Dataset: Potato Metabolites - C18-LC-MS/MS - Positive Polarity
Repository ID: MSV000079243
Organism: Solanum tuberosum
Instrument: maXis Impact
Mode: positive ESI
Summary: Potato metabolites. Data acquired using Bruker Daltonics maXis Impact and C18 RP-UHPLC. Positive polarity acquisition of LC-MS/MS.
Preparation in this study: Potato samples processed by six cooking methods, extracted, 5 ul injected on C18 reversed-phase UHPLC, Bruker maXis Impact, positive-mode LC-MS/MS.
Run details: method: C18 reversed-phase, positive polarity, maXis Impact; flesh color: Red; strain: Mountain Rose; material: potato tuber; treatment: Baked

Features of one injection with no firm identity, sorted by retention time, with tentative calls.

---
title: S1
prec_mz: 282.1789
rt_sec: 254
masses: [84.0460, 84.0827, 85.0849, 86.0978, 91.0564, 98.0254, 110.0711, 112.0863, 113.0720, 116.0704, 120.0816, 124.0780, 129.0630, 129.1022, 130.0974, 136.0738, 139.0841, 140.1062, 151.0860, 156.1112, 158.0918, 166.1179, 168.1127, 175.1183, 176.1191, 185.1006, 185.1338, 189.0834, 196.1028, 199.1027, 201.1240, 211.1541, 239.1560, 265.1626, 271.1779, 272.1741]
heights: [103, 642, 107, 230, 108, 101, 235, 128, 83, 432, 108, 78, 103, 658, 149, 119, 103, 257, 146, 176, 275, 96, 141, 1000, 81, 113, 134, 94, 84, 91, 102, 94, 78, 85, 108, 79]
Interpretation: By mass alone: 116.0704 C5H10NO2+, 113.0720 C5H9N2O+, 86.0978 C5H12N+. Commonly read as 86.0978 (leucine or isoleucine immonium), though other structures fit.

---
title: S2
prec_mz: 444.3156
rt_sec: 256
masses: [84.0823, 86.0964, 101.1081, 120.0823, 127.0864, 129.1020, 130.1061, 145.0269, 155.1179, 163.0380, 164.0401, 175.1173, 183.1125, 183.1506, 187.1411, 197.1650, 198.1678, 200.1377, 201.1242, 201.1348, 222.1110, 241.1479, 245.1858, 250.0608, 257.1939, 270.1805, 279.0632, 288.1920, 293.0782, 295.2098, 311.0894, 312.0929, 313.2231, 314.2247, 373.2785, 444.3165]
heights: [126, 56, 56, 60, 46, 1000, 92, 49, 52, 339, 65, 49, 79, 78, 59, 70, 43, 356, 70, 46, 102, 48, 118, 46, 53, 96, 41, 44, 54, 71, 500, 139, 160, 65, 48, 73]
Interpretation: Likely formula C21H41N5O5 ([M+H]+, ion C21H42N5O5+). This scan alone may not settle the call. Estimated probability 0.90.
Peak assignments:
- 86.0964 C5H12N+
- 101.1081 C5H13N2+
- 127.0864 C6H11N2O+
- 155.1179 C8H15N2O+
- 163.0380 C9H7O3+
- 175.1173 C6H15N4O2+
- 183.1125 C9H15N2O2+
- 183.1506 C10H19N2O+
- 197.1650 C11H21N2O+
- 200.1377 C9H18N3O2+
- 201.1242 C9H17N2O3+
- 201.1348 C8H17N4O2+
- 245.1858 C12H25N2O3+ (loss of C9H17N3O2)
- 270.1805 C13H24N3O3+ (loss of C8H18N2O2)
- 288.1920 C13H26N3O4+ (loss of C8H16N2O)
- 313.2231 C15H29N4O3+ (loss of C6H13NO2)
- 373.2785 C18H37N4O4+ (loss of C3H5NO)
- 444.3165 C21H42N5O5+ (precursor)

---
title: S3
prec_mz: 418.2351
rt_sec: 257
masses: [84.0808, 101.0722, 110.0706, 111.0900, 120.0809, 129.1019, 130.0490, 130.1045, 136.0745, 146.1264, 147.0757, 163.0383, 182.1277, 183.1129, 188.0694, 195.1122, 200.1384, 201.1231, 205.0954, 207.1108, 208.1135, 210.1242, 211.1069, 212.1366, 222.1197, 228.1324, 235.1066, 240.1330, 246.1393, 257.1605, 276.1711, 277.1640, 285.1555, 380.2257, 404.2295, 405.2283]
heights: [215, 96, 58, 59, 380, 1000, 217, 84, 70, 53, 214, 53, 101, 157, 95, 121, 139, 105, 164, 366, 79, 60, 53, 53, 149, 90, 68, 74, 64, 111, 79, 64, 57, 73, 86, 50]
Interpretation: By mass alone: 101.0722 C4H9N2O+, 84.0808 C5H10N+. Commonly read as 84.0808 (lysine or pipecolate immonium), though other structures fit.

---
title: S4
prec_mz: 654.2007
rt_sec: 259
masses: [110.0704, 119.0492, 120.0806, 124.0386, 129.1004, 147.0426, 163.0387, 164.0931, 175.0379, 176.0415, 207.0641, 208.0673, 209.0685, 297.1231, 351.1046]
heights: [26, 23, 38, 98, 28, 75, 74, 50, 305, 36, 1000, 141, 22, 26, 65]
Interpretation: Tentative composition C29H36NO16+. Estimated probability 0.69.
Peak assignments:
- 124.0386 C6H6NO2+
- 147.0426 C9H7O2+
- 163.0387 C9H7O3+
- 164.0931 C6H14NO4+
- 175.0379 C10H7O3+
- 207.0641 C11H11O4+

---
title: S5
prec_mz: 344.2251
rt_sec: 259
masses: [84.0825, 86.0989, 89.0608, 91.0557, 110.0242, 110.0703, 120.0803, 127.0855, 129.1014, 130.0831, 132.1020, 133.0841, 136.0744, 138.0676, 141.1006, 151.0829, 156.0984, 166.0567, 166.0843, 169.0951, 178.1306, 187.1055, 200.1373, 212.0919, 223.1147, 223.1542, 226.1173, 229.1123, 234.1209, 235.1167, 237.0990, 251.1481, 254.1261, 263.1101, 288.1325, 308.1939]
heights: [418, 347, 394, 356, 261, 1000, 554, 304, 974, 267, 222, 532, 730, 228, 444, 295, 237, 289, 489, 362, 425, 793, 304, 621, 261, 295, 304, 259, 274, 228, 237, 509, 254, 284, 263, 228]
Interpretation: Tentative composition C14H34NO8+. This spectrum alone may not be enough to confirm it. Much of the strong signal is not assigned to this ion.

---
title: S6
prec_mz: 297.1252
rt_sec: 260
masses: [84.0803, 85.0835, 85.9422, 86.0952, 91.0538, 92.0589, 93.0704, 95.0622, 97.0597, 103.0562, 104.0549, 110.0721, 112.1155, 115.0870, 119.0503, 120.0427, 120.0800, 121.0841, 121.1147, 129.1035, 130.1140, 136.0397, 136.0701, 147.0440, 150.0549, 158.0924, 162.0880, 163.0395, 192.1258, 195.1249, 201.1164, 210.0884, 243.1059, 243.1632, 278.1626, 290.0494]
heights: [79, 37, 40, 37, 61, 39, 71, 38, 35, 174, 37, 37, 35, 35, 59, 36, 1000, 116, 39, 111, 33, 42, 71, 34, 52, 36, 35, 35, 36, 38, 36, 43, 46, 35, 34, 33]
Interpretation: Tentative composition C14H21N2O3S+. Likely class: Carboxylic acids and derivatives. Estimated probability 0.57.
Peak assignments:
- 84.0803 C5H10N+
- 91.0538 C7H7+
- 93.0704 C7H9+
- 103.0562 C5H11S+ (loss of C9H10N2O3)
- 119.0503 C8H7O+ (loss of C6H14N2O2S)
- 136.0397 C7H6NO2+ (loss of C7H15NOS)
- 150.0549 C8H8NO2+ (loss of C6H13NOS)
- 243.1059 C12H19O3S+ (loss of C2H2N2)
Ranked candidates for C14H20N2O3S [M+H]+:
- H-Phe-Met-OH, CSCCC(NC(=O)C(N)Cc1ccccc1)C(=O)O, p=14%
- CC(C)(S)C(NC(=O)C(N)Cc1ccccc1)C(=O)O, p=4%
- none of these, p=82%

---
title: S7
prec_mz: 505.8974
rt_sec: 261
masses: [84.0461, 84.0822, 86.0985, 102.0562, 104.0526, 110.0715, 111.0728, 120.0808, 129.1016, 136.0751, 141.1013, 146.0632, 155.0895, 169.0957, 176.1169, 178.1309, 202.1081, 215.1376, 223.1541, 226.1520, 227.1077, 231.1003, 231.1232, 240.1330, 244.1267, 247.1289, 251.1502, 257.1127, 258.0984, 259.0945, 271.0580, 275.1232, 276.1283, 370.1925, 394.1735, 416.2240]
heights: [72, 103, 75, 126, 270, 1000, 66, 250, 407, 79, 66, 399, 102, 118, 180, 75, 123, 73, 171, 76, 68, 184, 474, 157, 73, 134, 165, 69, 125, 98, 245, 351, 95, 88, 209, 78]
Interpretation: By mass alone: 102.0562 C4H8NO2+.

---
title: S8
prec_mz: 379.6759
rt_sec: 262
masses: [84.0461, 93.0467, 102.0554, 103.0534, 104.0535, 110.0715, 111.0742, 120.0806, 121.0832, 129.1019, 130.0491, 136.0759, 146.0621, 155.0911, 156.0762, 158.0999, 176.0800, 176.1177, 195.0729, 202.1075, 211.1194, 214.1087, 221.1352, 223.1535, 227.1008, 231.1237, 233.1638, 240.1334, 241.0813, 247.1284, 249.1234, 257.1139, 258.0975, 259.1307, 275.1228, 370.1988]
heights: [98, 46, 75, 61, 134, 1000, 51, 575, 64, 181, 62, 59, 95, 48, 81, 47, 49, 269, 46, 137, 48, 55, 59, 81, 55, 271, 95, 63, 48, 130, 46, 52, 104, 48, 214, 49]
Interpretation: By mass alone: 102.0554 C4H8NO2+.

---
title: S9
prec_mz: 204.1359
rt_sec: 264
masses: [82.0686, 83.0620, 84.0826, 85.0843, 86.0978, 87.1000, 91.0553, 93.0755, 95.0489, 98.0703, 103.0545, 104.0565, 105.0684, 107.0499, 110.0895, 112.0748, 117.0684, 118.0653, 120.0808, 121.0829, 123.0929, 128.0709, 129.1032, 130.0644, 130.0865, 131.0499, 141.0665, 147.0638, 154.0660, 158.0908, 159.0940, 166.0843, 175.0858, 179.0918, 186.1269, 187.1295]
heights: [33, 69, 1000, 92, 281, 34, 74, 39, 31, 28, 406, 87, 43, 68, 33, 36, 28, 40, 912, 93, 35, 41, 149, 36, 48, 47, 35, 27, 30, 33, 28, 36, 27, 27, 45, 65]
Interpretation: Likely formula C8H17N3O3 ([M+H]+, ion C8H18N3O3+).

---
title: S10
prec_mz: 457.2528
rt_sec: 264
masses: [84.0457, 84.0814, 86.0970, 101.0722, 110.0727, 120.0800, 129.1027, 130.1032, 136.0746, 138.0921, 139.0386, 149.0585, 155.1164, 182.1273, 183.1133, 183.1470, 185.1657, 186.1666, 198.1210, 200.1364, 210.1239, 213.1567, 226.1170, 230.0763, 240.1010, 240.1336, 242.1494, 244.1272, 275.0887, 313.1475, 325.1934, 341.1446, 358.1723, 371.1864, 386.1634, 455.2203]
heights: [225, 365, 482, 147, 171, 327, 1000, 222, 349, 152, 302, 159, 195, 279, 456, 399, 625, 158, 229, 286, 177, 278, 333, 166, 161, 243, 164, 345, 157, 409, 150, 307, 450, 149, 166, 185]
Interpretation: By mass alone: 101.0722 C4H9N2O+, 86.0970 C5H12N+, 84.0814 C5H10N+, 84.0457 C4H6NO+. Commonly read as 86.0970 (leucine or isoleucine immonium), 84.0814 (lysine or pipecolate immonium), 84.0457 (glutamate or glutamine fragment), though other structures fit.

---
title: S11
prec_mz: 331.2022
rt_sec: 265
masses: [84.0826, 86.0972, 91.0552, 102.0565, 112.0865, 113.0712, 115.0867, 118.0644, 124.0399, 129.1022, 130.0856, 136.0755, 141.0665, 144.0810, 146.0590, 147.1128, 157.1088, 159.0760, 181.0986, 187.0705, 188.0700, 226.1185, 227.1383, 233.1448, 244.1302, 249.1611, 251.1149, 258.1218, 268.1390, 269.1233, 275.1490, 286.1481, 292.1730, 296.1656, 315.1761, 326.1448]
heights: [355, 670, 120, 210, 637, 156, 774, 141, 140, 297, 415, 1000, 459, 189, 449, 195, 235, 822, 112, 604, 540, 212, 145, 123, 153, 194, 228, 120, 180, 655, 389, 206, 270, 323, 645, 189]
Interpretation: Ranked ion formulas (unconfirmed): C19H27N2O3+ (62% of fragment height). Losses from the precursor: H2O + NH3 to 296.1656. By mass alone: 144.0810 C10H10N+, 115.0867 C5H11N2O+, 113.0712 C5H9N2O+, 91.0552 C7H7+, 86.0972 C5H12N+. Commonly read as 86.0972 (leucine or isoleucine immonium), though other structures fit.

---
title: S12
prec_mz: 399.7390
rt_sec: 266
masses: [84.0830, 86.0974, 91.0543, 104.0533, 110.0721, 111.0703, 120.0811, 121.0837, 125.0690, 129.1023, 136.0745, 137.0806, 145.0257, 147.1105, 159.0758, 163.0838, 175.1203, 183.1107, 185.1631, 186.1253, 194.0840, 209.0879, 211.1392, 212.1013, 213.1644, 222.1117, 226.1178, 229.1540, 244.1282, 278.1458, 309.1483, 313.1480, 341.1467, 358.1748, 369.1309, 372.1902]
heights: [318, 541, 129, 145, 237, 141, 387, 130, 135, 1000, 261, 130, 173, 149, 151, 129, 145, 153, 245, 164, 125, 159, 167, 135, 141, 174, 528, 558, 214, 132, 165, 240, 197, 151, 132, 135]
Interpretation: By mass alone: 91.0543 C7H7+, 86.0974 C5H12N+. Commonly read as 86.0974 (leucine or isoleucine immonium), though other structures fit.

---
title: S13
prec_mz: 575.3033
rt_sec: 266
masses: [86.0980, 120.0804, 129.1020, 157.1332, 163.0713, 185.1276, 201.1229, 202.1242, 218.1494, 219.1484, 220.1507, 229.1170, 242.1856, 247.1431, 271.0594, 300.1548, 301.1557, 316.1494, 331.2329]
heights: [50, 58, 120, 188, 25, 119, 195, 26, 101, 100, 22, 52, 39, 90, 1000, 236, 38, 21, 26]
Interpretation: Ion formula C24H43N6O10+; adduct and structure open. This scan alone may not settle the call. Estimated probability 0.94.
Peak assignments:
- 157.1332 C8H17N2O+
- 185.1276 C9H17N2O2+
- 201.1229 C9H17N2O3+
- 218.1494 C9H20N3O3+
- 219.1484 C13H19N2O+
- 229.1170 C10H17N2O4+
- 247.1431 C14H19N2O2+
- 300.1548 C13H22N3O5+

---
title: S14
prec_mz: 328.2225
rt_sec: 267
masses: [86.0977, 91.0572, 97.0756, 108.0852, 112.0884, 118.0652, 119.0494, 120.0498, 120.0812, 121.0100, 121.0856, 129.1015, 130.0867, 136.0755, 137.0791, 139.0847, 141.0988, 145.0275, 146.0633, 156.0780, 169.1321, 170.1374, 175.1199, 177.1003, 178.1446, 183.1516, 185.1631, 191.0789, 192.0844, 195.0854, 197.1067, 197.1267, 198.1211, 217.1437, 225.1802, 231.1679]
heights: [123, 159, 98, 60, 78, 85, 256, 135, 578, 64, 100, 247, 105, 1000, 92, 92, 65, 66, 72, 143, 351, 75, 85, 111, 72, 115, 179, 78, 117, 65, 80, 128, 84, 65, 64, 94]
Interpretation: Likely formula C16H29N3O4 ([M+H]+, ion C16H30N3O4+). This scan alone may not settle the call. Estimated probability 0.92.
Peak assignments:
- 86.0977 C5H12N+
- 97.0756 C5H9N2+
- 118.0652 C8H8N+
- 119.0494 C8H7O+
- 130.0867 C6H12NO2+ (loss of C10H18N2O2)
- 136.0755 C8H10NO+ (loss of C8H20N2O3)
- 145.0275 C9H5O2+ (loss of C7H25N3O2)
- 169.1321 C9H17N2O+ (loss of C7H13NO3)
- 178.1446 C8H20NO3+ (loss of C8H10N2O)
- 185.1631 C10H21N2O+ (loss of C6H9NO3)
- 197.1067 C13H13N2+ (loss of C3H17NO4)
- 197.1267 C10H17N2O2+ (loss of C6H13NO2)
- 217.1437 C11H21O4+ (loss of C5H9N3)

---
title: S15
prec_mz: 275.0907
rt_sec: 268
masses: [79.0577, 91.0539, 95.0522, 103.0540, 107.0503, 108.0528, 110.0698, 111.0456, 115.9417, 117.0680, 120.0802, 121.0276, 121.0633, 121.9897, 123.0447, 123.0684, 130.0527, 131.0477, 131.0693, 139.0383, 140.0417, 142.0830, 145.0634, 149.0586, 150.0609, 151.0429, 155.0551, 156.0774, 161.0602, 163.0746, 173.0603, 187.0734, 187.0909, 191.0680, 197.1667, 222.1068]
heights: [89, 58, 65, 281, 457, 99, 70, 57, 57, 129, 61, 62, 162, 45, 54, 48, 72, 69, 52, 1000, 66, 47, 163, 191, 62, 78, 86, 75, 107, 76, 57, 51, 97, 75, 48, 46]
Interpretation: Ion formula C15H15O5+; adduct and structure open. This scan alone may not settle the call. Estimated probability 0.96.
Peak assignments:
- 91.0539 C7H7+ (loss of C8H8O5)
- 103.0540 C8H7+ (loss of C7H8O5)
- 107.0503 C7H7O+ (loss of C8H8O4)
- 121.0276 C7H5O2+ (loss of C8H10O3)
- 121.0633 C8H9O+ (loss of C7H6O4)
- 123.0447 C7H7O2+ (loss of C8H8O3)
- 131.0477 C9H7O+ (loss of C6H8O4)
- 139.0383 C7H7O3+ (loss of C8H8O2)
- 145.0634 C10H9O+ (loss of C5H6O4)
- 149.0586 C9H9O2+ (loss of C6H6O3)
- 161.0602 C10H9O2+ (loss of C5H6O3)
- 163.0746 C10H11O2+ (loss of C5H4O3)
- 173.0603 C11H9O2+ (loss of C4H6O3)

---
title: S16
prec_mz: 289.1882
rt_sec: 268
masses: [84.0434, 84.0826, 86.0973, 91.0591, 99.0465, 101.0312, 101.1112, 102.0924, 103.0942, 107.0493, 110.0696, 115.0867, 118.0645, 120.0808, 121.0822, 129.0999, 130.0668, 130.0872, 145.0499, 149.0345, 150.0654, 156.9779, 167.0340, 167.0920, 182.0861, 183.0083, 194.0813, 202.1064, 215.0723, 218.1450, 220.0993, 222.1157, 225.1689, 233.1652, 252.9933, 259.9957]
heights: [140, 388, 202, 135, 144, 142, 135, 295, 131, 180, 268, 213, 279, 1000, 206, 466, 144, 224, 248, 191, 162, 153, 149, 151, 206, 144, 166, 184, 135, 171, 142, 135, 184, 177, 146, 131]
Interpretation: By mass alone: 130.0872 C6H12NO2+, 115.0867 C5H11N2O+, 102.0924 C5H12NO+, 86.0973 C5H12N+. Commonly read as 86.0973 (leucine or isoleucine immonium), though other structures fit.
